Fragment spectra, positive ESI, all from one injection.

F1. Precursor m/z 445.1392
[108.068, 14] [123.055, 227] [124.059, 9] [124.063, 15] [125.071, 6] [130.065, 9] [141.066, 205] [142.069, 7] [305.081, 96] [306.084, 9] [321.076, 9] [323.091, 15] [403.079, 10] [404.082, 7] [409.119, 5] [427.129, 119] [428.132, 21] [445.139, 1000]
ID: Neutral losses: H2O to 427.129. Ion C25H21N2O6+, likely [M+H]+ of C25H20N2O6; structure open. (p = 0.74). Elutes at 259 s.
Structure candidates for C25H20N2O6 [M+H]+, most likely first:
CC12CC(c3c(cc4c(c3O)C(=O)c3cccc(O)c3C4=O)C1O)C1(C=C3CCNC3=N1)O2, p=0.46
O=C1c2cc3c(cc2C(=O)c2c(O)cccc21)C(O)C1(CO)CC3C2(C=C3CCNC3=N2)O1 (in silico), p=0.04
not listed, p=0.50

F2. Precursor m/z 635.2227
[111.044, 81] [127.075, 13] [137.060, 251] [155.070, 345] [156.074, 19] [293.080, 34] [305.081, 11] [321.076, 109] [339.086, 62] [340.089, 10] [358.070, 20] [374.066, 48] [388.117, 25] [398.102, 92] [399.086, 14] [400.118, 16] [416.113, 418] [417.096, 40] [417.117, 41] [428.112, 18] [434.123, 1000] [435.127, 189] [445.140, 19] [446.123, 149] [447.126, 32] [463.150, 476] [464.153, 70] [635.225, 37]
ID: Ion formula probably C33H35N2O11+. This ion alone may not settle the call. (p = 0.89). Elutes at 263 s.

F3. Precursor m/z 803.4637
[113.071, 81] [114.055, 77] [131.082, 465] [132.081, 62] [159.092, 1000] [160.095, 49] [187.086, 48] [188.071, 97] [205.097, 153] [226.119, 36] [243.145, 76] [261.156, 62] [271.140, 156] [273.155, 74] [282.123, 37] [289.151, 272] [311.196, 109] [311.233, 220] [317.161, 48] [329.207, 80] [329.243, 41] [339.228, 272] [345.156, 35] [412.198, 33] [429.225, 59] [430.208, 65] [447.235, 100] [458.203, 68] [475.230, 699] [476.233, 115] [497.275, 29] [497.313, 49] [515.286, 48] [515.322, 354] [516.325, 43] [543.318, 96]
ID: Small ions: 159.092 C10H11N2+, 132.081 C9H10N+, 131.082 C5H11N2O2+, 114.055 C5H8NO2+, 113.071 C5H9N2O+. Possible markers: 159.092 (tryptophan immonium). Elutes at 266 s.

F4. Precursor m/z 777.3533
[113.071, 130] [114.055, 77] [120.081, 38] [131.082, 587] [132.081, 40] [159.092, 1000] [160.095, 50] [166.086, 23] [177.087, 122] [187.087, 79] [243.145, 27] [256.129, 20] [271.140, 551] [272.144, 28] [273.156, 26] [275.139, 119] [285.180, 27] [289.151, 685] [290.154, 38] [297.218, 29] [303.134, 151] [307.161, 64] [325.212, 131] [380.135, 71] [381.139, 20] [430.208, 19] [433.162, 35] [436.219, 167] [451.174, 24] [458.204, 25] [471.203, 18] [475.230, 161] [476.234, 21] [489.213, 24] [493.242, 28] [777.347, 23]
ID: Small ions: 159.092 C10H11N2+, 131.082 C5H11N2O2+, 114.055 C5H8NO2+, 113.071 C5H9N2O+. Possible markers: 159.092 (tryptophan immonium). Elutes at 266 s.

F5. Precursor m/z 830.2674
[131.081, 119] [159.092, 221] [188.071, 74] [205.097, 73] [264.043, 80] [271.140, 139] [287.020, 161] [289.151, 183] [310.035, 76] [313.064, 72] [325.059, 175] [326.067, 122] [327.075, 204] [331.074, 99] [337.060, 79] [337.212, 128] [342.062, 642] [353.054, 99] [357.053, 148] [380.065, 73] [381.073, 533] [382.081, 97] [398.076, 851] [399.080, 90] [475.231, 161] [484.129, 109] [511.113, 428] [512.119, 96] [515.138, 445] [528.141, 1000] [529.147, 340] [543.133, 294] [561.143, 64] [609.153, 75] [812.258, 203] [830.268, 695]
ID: Neutral losses: H2O to 812.258. Small ions: 159.092 C10H11N2+, 131.081 C5H11N2O2+. Possible markers: 159.092 (tryptophan immonium). Elutes at 268 s.

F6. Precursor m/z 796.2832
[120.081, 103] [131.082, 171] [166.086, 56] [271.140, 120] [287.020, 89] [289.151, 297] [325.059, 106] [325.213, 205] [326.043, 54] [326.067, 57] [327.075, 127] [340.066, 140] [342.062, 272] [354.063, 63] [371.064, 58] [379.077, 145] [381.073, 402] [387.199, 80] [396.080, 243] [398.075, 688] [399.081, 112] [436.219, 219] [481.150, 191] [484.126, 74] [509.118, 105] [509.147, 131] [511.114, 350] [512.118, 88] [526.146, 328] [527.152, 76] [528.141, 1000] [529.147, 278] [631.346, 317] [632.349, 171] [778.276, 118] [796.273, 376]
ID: Small ions: 131.082 C5H11N2O2+, 120.081 C8H10N+. Elutes at 261 s.

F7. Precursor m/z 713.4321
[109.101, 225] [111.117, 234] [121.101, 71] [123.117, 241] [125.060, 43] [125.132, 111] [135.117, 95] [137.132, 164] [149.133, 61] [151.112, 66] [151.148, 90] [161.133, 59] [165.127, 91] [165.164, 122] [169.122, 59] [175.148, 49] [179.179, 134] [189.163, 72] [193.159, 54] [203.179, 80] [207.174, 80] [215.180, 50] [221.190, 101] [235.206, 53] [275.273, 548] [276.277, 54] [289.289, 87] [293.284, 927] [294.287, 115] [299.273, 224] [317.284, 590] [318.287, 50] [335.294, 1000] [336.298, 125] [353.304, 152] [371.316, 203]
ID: Ion formula probably C34H65O15+. (p = 0.54). Elutes at 269 s.

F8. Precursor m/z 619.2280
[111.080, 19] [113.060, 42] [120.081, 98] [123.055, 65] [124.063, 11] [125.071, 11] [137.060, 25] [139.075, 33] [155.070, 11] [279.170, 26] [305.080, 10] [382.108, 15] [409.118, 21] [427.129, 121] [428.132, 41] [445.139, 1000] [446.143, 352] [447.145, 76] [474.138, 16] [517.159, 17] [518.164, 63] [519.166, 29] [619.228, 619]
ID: Tentatively Isoquinocycline A, CC(O)C1(O)C(O)CC(OC2c3cc4c(c(O)c3C3CC2(C)OC32C=C3CCN=C3N2)C(=O)c2cccc(O)c2C4=O)OC1C (C33H34N2O10, [M+H]+). (p = 0.54). Elutes at 264 s.
Structure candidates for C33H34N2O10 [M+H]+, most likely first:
Isoquinocycline A, CC(O)C1(O)C(O)CC(OC2c3cc4c(c(O)c3C3CC2(C)OC32C=C3CCN=C3N2)C(=O)c2cccc(O)c2C4=O)OC1C, p=0.54
not listed, p=0.46

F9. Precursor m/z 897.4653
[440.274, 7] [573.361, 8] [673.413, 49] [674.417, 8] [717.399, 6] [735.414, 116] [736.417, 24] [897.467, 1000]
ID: Neutral losses: C6H10O5 to 735.414. [M+Na]+ of C40H74O20; probably CC(CCCCCC(CCCCCCCCCCCC(CC(=O)O)OC1OC(CO)C(O)C(O)C1O)OC1OC(CO)C(O)C(O)C1O)OC1OC(CO)C(O)C(O)C1O or a near isomer. This ion alone may not settle the call. (p = 0.70). Elutes at 268 s.

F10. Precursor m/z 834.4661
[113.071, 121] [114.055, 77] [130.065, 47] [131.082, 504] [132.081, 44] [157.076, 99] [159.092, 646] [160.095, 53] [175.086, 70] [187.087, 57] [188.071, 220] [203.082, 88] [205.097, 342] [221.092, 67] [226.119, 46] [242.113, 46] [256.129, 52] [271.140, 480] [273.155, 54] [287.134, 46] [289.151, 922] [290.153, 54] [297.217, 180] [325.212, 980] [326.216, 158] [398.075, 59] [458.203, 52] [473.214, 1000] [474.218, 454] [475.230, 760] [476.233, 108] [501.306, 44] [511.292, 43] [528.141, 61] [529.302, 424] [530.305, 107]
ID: Small ions: 159.092 C10H11N2+, 157.076 C10H9N2+, 131.082 C5H11N2O2+, 114.055 C5H8NO2+, 113.071 C5H9N2O+. Possible markers: 159.092 (tryptophan immonium). Elutes at 266 s.

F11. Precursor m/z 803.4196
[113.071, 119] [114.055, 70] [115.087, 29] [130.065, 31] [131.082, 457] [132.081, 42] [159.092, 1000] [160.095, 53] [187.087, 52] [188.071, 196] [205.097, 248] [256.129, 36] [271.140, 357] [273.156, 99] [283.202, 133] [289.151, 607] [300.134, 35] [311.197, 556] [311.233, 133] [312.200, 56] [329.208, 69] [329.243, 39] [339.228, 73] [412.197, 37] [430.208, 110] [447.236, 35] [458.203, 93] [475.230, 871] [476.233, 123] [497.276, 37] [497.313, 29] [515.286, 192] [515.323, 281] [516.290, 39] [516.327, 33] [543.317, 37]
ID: Small ions: 159.092 C10H11N2+, 131.082 C5H11N2O2+, 114.055 C5H8NO2+, 113.071 C5H9N2O+. Possible markers: 159.092 (tryptophan immonium). Elutes at 259 s.

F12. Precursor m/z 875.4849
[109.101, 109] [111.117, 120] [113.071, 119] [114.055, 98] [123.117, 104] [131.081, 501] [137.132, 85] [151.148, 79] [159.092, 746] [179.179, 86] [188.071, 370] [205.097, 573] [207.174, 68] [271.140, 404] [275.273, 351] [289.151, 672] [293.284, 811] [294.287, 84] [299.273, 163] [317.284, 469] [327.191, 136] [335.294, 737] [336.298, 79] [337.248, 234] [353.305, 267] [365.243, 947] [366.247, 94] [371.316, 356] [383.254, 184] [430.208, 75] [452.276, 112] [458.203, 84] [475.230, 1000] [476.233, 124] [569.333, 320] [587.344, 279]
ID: Ion formula C40H75O20+; adduct and structure open. This ion alone may not settle the call. Elutes at 269 s.

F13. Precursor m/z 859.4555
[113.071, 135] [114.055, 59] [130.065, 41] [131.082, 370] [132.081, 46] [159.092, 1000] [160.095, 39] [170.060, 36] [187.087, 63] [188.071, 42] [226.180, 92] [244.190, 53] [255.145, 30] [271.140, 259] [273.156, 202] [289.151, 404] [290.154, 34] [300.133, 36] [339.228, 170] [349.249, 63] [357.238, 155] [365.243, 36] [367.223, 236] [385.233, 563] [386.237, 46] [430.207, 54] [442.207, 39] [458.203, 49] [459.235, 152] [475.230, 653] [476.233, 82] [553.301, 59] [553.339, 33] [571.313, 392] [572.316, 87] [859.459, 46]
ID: Small ions: 159.092 C10H11N2+, 131.082 C5H11N2O2+, 114.055 C5H8NO2+, 113.071 C5H9N2O+. Possible markers: 159.092 (tryptophan immonium). Elutes at 268 s.

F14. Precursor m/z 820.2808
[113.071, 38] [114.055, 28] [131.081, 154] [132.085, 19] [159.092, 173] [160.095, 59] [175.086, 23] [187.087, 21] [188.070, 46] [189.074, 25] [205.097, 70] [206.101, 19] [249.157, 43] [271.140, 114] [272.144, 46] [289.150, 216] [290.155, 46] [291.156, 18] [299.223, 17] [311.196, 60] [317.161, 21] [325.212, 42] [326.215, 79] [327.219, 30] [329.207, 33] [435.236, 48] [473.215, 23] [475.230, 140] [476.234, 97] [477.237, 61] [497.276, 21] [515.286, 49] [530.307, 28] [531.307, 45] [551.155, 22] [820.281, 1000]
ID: Small ions: 159.092 C10H11N2+, 131.081 C5H11N2O2+, 114.055 C5H8NO2+, 113.071 C5H9N2O+. Possible markers: 159.092 (tryptophan immonium). Elutes at 265 s.

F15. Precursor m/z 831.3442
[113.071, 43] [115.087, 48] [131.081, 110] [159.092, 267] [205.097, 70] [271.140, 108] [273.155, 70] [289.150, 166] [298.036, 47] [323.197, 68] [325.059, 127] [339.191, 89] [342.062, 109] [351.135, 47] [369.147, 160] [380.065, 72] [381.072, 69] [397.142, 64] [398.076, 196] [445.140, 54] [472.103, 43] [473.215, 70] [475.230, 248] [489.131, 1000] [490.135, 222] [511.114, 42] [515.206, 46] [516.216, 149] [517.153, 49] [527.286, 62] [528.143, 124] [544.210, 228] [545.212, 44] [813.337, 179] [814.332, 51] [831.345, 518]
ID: Small ions: 159.092 C10H11N2+, 131.081 C5H11N2O2+. Possible markers: 159.092 (tryptophan immonium). Elutes at 261 s.

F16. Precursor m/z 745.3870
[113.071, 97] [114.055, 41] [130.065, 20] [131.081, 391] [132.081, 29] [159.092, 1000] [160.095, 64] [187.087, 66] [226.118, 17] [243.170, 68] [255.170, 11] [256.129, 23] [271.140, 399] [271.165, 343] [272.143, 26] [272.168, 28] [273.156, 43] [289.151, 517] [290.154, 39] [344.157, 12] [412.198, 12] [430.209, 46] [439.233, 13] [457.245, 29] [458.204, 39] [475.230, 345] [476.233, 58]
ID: Small ions: 159.092 C10H11N2+, 131.081 C5H11N2O2+, 113.071 C5H9N2O+. Possible markers: 159.092 (tryptophan immonium). Ranked ion formulas (unconfirmed): C34H57N4O14+ 0.09. Elutes at 262 s.

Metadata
Source: Streptomyces sp.
Acquired on: Q Exactive
This injection: material: culture extract; medium: ISP-2 agar; extract: methanol; time: 14 days; method: C18 reversed phase, positive mode DDA, Q Exactive
Dataset: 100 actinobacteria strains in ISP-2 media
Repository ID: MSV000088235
